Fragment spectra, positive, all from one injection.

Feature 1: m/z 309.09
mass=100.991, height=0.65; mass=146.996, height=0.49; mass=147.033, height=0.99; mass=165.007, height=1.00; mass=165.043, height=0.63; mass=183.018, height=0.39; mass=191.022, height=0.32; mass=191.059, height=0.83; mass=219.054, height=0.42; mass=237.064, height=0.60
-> Formula: undetermined. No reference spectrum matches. RT 2.9 min.

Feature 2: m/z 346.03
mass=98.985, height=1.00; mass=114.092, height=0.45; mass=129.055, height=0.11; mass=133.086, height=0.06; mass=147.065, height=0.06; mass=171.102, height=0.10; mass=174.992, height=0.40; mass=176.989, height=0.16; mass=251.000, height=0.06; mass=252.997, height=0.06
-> Fragments with one fitting formula: 129.055 C6H9O3+, 114.092 C6H12NO+. Formula: undetermined. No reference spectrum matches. RT 3.0 min.

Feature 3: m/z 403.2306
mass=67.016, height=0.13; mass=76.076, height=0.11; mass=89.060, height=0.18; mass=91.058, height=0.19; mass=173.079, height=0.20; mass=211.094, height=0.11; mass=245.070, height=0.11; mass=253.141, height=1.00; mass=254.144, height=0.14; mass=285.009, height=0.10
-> Fragments with one fitting formula: 89.060 C4H9O2+, 76.076 C3H10NO+. Often a marker: 89.060 (polyethylene glycol unit); isomers are possible. Formula: undetermined. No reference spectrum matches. RT 3.0 min.

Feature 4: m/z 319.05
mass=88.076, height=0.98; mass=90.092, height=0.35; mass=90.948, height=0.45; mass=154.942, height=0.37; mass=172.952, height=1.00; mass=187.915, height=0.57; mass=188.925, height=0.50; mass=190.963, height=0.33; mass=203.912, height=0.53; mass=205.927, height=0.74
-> Reads as inorganic or metal-containing ion. (p = 0.65). RT 3.0 min.

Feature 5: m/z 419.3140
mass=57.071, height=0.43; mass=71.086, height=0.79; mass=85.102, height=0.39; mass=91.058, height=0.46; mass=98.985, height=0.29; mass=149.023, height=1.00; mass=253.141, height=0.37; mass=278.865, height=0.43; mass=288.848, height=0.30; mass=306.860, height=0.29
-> Fragments with one fitting formula: 85.102 C6H13+, 71.086 C5H11+. Formula: undetermined. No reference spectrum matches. RT 3.1 min.

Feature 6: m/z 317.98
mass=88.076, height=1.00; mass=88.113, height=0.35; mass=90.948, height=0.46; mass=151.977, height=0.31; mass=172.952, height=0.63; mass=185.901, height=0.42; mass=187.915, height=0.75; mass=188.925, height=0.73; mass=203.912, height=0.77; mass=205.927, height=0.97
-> Reads as inorganic or metal-containing ion. (p = 0.65). RT 3.0 min.

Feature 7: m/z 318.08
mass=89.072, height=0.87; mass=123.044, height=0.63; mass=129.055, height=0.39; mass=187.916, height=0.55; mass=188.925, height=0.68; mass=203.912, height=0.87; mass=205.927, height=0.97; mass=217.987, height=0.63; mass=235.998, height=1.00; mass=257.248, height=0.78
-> Fragments with one fitting formula: 129.055 C6H9O3+, 123.044 C7H7O2+, 89.072 C3H9N2O+. Formula: undetermined. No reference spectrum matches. RT 3.1 min.

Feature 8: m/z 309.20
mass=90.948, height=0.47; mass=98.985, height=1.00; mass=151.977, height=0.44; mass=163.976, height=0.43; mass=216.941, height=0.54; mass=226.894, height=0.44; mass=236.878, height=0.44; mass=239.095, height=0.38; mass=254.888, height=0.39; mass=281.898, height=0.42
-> Formula: undetermined. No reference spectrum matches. RT 3.1 min.

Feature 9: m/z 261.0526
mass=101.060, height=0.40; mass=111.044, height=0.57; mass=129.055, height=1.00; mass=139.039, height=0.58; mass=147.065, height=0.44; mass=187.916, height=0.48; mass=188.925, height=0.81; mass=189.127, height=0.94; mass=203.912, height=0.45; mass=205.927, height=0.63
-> Fragments with one fitting formula: 129.055 C6H9O3+, 111.044 C6H7O2+, 101.060 C5H9O2+. Formula: undetermined. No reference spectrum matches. RT 3.0 min.

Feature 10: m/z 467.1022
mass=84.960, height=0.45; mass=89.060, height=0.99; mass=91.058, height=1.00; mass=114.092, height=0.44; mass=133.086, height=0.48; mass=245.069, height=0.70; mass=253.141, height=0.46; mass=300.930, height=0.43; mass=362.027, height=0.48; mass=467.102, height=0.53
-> Fragments with one fitting formula: 133.086 C6H13O3+, 114.092 C6H12NO+, 89.060 C4H9O2+. Often a marker: 133.086 (polyethylene glycol unit), 89.060 (polyethylene glycol unit); isomers are possible. Formula: undetermined. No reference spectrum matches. RT 2.9 min.

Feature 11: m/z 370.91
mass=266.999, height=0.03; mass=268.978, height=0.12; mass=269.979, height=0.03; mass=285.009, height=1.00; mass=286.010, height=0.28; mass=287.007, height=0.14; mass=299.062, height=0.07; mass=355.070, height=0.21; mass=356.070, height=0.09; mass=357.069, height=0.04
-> Reads as siloxane background ion. (p = 0.95). RT 3.1 min.

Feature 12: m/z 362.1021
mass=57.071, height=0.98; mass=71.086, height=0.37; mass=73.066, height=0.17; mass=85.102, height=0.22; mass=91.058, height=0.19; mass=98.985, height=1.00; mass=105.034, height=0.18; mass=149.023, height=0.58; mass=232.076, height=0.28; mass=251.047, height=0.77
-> Fragments with one fitting formula: 85.102 C6H13+, 73.066 C4H9O+, 71.086 C5H11+, 57.071 C4H9+. Formula: undetermined. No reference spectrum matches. RT 3.1 min.

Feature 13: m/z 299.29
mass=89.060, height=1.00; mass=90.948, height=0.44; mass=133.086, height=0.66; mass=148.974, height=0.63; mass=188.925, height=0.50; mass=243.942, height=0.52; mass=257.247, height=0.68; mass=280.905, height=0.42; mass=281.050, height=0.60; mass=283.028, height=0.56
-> Fragments with one fitting formula: 89.060 C4H9O2+. Often a marker: 89.060 (polyethylene glycol unit); isomers are possible. Formula: undetermined. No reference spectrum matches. RT 3.1 min.

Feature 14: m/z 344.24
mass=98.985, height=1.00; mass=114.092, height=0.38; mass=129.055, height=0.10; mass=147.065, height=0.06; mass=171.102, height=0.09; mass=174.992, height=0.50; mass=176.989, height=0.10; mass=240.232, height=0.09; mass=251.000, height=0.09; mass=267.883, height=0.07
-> Fragments with one fitting formula: 129.055 C6H9O3+, 114.092 C6H12NO+. Formula: undetermined. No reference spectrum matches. RT 3.1 min.

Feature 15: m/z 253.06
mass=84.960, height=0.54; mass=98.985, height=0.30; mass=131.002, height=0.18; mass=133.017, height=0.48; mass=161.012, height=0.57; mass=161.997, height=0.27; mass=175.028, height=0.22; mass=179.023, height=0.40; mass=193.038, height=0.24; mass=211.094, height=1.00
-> Formula: undetermined. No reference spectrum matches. RT 2.9 min.

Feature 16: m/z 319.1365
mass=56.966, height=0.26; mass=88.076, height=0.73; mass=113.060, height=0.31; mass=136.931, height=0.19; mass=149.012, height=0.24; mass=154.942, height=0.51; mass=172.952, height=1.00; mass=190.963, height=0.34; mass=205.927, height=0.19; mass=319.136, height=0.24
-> Fragments with one fitting formula: 113.060 C6H9O2+, 88.076 C4H10NO+. Formula: undetermined. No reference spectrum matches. RT 2.9 min.

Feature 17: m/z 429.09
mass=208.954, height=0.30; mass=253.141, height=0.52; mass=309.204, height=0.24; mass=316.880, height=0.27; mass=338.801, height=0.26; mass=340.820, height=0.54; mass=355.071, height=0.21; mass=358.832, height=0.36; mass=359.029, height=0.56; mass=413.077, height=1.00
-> Reads as inorganic or metal-containing ion. (p = 0.65). RT 3.1 min.

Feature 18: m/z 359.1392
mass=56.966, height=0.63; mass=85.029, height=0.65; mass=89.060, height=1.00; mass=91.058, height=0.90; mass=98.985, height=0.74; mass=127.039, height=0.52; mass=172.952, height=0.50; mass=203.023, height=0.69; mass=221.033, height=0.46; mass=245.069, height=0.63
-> Fragments with one fitting formula: 127.039 C6H7O3+, 89.060 C4H9O2+, 85.029 C4H5O2+. Often a marker: 89.060 (polyethylene glycol unit); isomers are possible. Formula: undetermined. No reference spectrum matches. RT 2.9 min.

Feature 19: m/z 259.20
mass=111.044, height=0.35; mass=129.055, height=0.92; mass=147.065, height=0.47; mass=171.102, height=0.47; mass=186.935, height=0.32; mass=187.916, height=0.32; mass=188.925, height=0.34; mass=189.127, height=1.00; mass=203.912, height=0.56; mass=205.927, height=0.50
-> Fragments with one fitting formula: 129.055 C6H9O3+. Formula: undetermined. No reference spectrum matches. RT 3.1 min.

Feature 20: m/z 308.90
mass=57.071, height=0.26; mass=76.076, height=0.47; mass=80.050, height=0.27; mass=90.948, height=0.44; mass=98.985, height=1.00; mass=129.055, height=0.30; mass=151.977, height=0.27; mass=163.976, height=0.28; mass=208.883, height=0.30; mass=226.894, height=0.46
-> Reads as inorganic or metal-containing ion. (p = 0.65). RT 3.1 min.

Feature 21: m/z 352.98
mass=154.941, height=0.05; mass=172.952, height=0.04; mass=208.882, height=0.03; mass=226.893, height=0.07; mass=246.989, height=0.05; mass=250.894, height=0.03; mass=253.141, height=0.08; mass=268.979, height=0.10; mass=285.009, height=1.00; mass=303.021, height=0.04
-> Reads as inorganic or metal-containing ion. (p = 0.80). RT 3.0 min.

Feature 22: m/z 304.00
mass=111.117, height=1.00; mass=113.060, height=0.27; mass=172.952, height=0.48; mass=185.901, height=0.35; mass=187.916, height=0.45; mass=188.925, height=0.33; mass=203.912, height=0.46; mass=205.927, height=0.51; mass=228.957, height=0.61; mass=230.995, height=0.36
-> Formula: undetermined. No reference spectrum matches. RT 3.0 min.

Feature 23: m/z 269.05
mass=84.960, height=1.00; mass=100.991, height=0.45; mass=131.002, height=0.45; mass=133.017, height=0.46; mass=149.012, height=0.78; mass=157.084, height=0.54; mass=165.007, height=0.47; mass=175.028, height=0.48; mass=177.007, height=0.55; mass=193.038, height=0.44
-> Formula: undetermined. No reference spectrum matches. RT 2.9 min.

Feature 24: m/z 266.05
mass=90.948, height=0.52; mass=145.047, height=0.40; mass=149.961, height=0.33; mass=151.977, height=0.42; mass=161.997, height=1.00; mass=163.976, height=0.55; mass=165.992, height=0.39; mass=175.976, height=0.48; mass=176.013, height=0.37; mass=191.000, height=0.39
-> Reads as iron adduct ion (FeC6H18N4O2S+). (p = 0.88). RT 3.0 min.

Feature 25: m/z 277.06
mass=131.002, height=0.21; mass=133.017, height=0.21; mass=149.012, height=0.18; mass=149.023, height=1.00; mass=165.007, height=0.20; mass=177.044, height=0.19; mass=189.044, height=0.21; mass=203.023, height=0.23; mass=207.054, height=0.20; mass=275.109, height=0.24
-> Formula: undetermined. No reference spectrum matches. RT 2.9 min.

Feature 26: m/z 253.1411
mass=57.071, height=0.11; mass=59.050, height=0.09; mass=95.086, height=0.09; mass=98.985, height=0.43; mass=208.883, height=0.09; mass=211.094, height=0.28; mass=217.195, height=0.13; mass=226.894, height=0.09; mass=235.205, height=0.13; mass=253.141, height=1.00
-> Fragments with one fitting formula: 95.086 C7H11+, 59.050 C3H7O+, 57.071 C4H9+. Formula: undetermined. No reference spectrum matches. RT 3.1 min.

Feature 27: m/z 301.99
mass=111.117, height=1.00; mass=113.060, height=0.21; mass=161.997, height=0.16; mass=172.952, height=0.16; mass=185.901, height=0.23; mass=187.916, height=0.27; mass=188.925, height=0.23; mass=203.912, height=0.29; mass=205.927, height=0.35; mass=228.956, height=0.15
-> Reads as inorganic or metal-containing ion. (p = 0.65). RT 3.1 min.

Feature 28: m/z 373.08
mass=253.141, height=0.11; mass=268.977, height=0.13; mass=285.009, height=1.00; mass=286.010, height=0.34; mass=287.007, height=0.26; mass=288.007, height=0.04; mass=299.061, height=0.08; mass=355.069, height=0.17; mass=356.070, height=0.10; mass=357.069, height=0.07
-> Reads as siloxane background ion. (p = 0.95). RT 2.9 min.

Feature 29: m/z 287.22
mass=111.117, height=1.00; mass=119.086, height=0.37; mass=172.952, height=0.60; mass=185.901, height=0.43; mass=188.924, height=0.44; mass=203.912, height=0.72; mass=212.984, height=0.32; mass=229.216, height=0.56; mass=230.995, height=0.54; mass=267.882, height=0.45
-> Formula: undetermined. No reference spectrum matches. RT 3.1 min.

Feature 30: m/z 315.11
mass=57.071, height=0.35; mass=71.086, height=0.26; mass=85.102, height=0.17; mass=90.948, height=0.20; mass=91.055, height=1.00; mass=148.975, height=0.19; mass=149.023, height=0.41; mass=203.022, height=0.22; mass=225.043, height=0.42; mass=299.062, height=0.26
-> Fragments with one fitting formula: 91.055 C7H7+, 85.102 C6H13+, 71.086 C5H11+. Often a marker: 91.055 (benzyl or tropylium); isomers are possible. Formula: undetermined. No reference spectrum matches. RT 3.1 min.

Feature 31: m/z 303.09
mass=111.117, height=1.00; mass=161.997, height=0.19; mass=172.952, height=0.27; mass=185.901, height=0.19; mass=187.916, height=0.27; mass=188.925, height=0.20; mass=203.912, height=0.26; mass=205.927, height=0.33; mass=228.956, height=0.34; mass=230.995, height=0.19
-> Fragments with one fitting formula: 111.117 C8H15+. Formula: undetermined. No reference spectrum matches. RT 3.1 min.

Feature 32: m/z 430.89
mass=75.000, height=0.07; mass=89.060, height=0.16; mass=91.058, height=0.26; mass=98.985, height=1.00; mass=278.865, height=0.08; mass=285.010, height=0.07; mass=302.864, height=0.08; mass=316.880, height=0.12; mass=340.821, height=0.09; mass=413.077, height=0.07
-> Fragments with one fitting formula: 89.060 C4H9O2+. Often a marker: 89.060 (polyethylene glycol unit); isomers are possible. Formula: undetermined. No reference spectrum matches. RT 3.1 min.

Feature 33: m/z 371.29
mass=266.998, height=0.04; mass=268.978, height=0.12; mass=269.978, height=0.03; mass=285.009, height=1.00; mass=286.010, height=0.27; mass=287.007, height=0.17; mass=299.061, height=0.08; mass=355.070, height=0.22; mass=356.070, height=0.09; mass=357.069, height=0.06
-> Reads as siloxane background ion. (p = 0.95). RT 3.1 min.

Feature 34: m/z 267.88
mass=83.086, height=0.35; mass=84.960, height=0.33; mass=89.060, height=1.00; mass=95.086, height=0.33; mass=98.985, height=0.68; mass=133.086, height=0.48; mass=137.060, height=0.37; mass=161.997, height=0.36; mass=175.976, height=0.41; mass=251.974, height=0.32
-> Formula: undetermined. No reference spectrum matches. RT 3.1 min.

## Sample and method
Organism: Theonella swinhoei
Acquired on: Q Exactive
Preparation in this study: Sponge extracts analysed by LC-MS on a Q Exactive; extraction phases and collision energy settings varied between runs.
Study: Theonella swinhoei (white chemotype)
